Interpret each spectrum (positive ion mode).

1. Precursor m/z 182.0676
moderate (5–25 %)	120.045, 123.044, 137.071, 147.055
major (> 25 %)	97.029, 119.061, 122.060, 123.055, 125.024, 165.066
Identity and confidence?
Small ions: 165.066 C8H9N2O2+, 125.024 C6H5O3+, 123.055 C6H7N2O+, 122.060 C7H8NO+, 119.061 C7H7N2+. tR 337 s.

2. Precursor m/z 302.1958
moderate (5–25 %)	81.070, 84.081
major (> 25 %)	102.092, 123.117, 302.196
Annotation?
Main product ions: 123.117 C9H15+, 102.092 C5H12NO+, 84.081 C5H10N+, 81.070 C6H9+. [M+H]+ of C15H27NO5; a weak lead is CC1(C)CC(OC(=O)CCC(=O)O)CC(C)(C)N1CCO or something close to it. tR 337 s.
Chance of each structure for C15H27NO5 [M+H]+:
  CC1(C)CC(OC(=O)CCC(=O)O)CC(C)(C)N1CCO: 0.34
  CC1(C)CC(O)CC(C)(C)N1CCOC(=O)CCC(=O)O: 0.07
  CCON1C(C)(C)CC(OC(=O)CCC(=O)O)CC1(C)C: 0.03
  not listed: 0.56

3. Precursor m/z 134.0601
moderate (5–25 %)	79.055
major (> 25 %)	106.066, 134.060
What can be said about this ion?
C8H8NO+; most likely C8H7NO as [M+H]+. No structure assigned. tR 338 s.
Chance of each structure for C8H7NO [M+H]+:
  2-Oxindole, O=C1Cc2ccccc2N1: 0.37
  not listed: 0.63

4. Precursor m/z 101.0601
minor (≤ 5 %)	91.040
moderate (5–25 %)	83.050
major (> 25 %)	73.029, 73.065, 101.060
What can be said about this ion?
Main product ions: 83.050 C5H7O+, 73.065 C4H9O+, 73.029 C3H5O2+. C5H9O2+; most likely C5H8O2 as [M+H]+. No structure assigned. tR 339 s.
Chance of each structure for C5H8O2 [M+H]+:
  2(3H)-Furanone, dihydro-3-methyl-, (R)-, CC1CCOC1=O: 0.14
  Gamma-Valerolactone, CC1CCC(=O)O1: 0.14
  1,5-dioxaspiro[3.3]heptane, C1CC2(CCO2)O1: 0.14
  2-ethenyloxetan-2-ol, C=CC1(O)CCO1: 0.09
  Ethyl acrylate, C=CC(=O)OCC: 0.06
  not listed: 0.43

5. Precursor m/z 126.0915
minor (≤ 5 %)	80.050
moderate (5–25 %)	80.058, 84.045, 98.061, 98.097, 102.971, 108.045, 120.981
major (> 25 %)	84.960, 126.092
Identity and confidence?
The ion is C7H12NO+. This ion alone may not settle the call. tR 339 s.

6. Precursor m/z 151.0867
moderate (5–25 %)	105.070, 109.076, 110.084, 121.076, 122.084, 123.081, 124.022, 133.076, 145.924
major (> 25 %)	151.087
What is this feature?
Fragments: 133.076 C8H9N2+, 121.076 C7H9N2+, 109.076 C6H9N2+. C8H11N2O+; most likely C8H10N2O as [M+H]+. No structure assigned. tR 341 s.

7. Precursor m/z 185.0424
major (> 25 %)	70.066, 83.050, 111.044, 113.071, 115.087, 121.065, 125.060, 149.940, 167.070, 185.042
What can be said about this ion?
Small ions: 83.050 C5H7O+. tR 342 s.

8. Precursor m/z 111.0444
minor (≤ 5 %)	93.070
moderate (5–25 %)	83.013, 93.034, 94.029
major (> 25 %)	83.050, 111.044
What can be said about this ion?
Ion formula probably C6H7O2+. This scan alone may not settle the call. tR 343 s.
Chance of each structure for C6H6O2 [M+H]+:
  Hydroquinone, Oc1ccc(O)cc1: 0.06
  Resorcinol, Oc1cccc(O)c1: 0.04
  Catechol, Oc1ccccc1O: 0.04
  5-Methylfurfural, Cc1ccc(C=O)o1: 0.03
  not listed: 0.83

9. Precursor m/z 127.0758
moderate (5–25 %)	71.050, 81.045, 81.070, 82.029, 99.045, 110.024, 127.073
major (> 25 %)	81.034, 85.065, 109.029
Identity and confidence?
C7H11O2+; most likely C7H10O2 as [M+H]+. No structure assigned. tR 344 s.
Chance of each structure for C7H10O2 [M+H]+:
  2-(Ethoxymethyl)furan, CCOCc1ccco1: 0.34
  6-heptynoic acid, C#CCCCCC(=O)O: 0.08
  3-propylcyclobutane-1,2-dione, CCCC1CC(=O)C1=O: 0.03
  not listed: 0.55

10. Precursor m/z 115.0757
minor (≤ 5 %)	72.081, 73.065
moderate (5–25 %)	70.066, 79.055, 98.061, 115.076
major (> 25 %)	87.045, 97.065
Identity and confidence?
Neutral losses: H2O to 97.065, C2H4 to 87.045, 2 H2O to 79.055. Small ions: 97.065 C6H9O+, 87.045 C4H7O2+, 70.066 C4H8N+. tR 349 s.

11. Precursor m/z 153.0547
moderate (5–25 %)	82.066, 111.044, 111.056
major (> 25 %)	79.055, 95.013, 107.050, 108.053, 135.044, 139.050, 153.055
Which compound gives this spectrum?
The ion is C8H9O3+. tR 349 s.

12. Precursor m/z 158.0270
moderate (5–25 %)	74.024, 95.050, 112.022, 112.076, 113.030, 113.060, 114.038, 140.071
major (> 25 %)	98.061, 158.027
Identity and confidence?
Peaks explained: 114.038 C5H8NS+, 112.022 C5H6NS+, 98.061 C5H8NO+. Ion formula probably C6H8NO2S+. tR 354 s.
Chance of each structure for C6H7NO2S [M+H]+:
  Cc1ncsc1CC(=O)O: 0.21
  not listed: 0.79

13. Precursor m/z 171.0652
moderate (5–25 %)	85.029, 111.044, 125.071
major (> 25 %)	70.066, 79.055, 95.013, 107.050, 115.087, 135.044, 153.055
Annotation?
Neutral losses: H2O to 153.055, 2 H2O to 135.044, C2H4O2 to 111.044, CH2O2 + H2O to 107.050. Small ions: 153.055 C8H9O3+, 125.071 C6H9N2O+, 107.050 C7H7O+, 95.013 C5H3O2+, 79.055 C6H7+. tR 355 s.

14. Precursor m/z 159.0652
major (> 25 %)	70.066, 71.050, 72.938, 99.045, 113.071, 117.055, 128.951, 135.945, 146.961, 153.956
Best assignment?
Neutral losses: C2H2O to 117.055, C2H4O2 to 99.045. Small ions: 117.055 C5H9O3+, 113.071 C5H9N2O+, 99.045 C5H7O2+. tR 359 s.

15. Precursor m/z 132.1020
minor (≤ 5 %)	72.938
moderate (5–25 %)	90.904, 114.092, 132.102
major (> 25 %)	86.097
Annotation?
[M+H]+ of C6H13NO2; a weak lead is Leucine, CC(C)CC(N)C(=O)O or something close to it. Likely class: Carboxylic acids and derivatives. tR 361 s.
Chance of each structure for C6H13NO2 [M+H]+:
  Leucine, CC(C)CC(N)C(=O)O: 0.54
  Isoleucine, CCC(C)C(N)C(=O)O: 0.10
  not listed: 0.36

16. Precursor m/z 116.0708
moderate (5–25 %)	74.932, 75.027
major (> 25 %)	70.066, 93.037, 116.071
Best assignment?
Likely Proline, O=C(O)C1CCCN1 or a close isomer (C5H9NO2, [M+H]+). Likely class: Carboxylic acids and derivatives. tR 363 s.
Chance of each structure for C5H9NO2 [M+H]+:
  Proline, O=C(O)C1CCCN1: 0.23
  not listed: 0.77

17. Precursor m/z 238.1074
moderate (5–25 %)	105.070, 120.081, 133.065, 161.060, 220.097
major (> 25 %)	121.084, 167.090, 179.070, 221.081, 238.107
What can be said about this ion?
Main product ions: 221.081 C12H13O4+, 220.097 C12H14NO3+, 179.070 C10H11O3+, 133.065 C9H9O+, 120.081 C8H10N+, 105.070 C8H9+. C12H16NO4+; most likely C12H15NO4 as [M+H]+. No structure assigned. tR 366 s.

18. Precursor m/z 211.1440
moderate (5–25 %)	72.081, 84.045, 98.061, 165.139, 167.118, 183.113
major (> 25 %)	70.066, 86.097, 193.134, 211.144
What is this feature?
C11H19N2O2+; most likely C11H18N2O2 as [M+H]+. No structure assigned. Likely class: Carboxylic acids and derivatives. tR 367 s.
Chance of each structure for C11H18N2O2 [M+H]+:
  Cyclo(proline-leucine), CC(C)CC1NC(=O)C2CCCN2C1=O: 0.44
  not listed: 0.56

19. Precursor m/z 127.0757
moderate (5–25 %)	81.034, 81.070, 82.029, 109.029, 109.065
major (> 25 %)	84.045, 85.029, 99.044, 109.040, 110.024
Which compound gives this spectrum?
Fragment formulas: 109.065 C7H9O+, 99.044 C5H7O2+, 85.029 C4H5O2+, 81.070 C6H9+, 81.034 C5H5O+. C7H11O2+; most likely C7H10O2 as [M+H]+. No structure assigned. tR 368 s.

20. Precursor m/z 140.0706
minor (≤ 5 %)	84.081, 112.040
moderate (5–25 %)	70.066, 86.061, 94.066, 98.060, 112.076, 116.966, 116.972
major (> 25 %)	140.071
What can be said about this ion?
Assigned ions: 112.076 C6H10NO+, 98.060 C5H8NO+, 94.066 C6H8N+, 86.061 C4H8NO+, 84.081 C5H10N+, 70.066 C4H8N+. The ion is C7H10NO2+. tR 374 s.

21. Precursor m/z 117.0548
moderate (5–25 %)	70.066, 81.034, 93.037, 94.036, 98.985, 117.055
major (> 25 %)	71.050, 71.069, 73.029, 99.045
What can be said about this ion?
Peaks explained: 99.045 C5H7O2+, 81.034 C5H5O+, 73.029 C3H5O2+, 71.050 C4H7O+. C5H9O3+; most likely C5H8O3 as [M+H]+. No structure assigned. tR 374 s.

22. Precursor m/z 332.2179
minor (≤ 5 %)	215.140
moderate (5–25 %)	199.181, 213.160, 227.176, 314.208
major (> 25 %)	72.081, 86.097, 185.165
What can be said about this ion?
Peaks explained: 213.160 C11H21N2O2+, 185.165 C10H21N2O+, 86.097 C5H12N+, 72.081 C4H10N+. C15H30N3O5+; most likely C15H29N3O5 as [M+H]+. No structure assigned. Likely class: Polypeptides. tR 379 s.
Chance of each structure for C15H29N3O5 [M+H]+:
  Ile-Ile-Ser, CCC(C)C(N)C(=O)NC(C(=O)NC(CO)C(=O)O)C(C)CC: 0.09
  Ile-Leu-Ser, CCC(C)C(N)C(=O)NC(CC(C)C)C(=O)NC(CO)C(=O)O: 0.08
  Leu-Ile-Ser, CCC(C)C(NC(=O)C(N)CC(C)C)C(=O)NC(CO)C(=O)O: 0.07
  Leu-Leu-Ser, CC(C)CC(N)C(=O)NC(CC(C)C)C(=O)NC(CO)C(=O)O: 0.05
  not listed: 0.71

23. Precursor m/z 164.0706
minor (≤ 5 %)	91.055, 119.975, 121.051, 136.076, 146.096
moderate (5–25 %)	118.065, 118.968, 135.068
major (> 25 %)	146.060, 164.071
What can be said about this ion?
C9H10NO2+; most likely C9H9NO2 as [M+H]+. No structure assigned. tR 382 s.

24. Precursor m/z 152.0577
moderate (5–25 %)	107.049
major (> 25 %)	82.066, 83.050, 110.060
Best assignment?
Small ions: 110.060 C6H8NO+, 107.049 C7H7O+, 83.050 C5H7O+, 82.066 C5H8N+. tR 383 s.

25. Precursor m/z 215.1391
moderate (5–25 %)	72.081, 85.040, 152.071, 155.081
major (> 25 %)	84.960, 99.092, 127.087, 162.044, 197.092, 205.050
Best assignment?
Assigned ions: 155.081 C7H11N2O2+, 127.087 C6H11N2O+, 99.092 C5H11N2+. C10H19N2O3+; most likely C10H18N2O3 as [M+H]+. No structure assigned. Much of the strong signal is not assigned to this ion. tR 385 s.

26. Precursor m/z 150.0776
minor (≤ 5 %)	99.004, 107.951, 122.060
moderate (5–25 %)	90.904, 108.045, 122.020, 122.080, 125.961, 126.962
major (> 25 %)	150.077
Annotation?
Ion formula probably C6H8N5+. tR 386 s.

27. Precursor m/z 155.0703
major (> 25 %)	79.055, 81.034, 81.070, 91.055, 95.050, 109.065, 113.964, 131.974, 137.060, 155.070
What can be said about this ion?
Neutral losses: H2O to 137.060, CH2O2 to 109.065, CH2O2 + H2O to 91.055, C2H2O3 to 81.070. Small ions: 109.065 C7H9O+, 95.050 C6H7O+, 91.055 C7H7+, 81.070 C6H9+, 79.055 C6H7+. tR 387 s.

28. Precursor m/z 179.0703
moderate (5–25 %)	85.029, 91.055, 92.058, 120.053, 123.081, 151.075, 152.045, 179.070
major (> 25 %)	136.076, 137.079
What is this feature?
The ion is C10H11O3+. This ion alone may not settle the call. Much of the strong signal is not assigned to this ion. tR 388 s.

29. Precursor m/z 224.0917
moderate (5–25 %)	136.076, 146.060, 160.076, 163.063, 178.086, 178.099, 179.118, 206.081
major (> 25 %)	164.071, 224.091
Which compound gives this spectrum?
C11H14NO4+; most likely C11H13NO4 as [M+H]+. No structure assigned. tR 389 s.

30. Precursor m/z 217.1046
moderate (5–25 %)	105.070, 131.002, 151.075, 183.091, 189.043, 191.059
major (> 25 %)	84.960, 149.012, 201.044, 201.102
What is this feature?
Small ions: 105.070 C8H9+. tR 391 s.

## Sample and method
Source: Streptomyces sp. 11-1-2
Mass spectrometer: Q Exactive
Study design: Streptomyces sp. 11-1-2, a potato scab pathogen, was cultured on two nutrient-rich agar media to profile its specialized metabolites, including the phytotoxins nigericin and geldanamycin. Extracts from strain cultures were compared with medium-only controls.
Sample: material: agar culture ethyl acetate extract; time: 14 days; genotype: wild type; strain: 11-1-2; medium: modified maltose-yeast extract-malt extract agar
Title: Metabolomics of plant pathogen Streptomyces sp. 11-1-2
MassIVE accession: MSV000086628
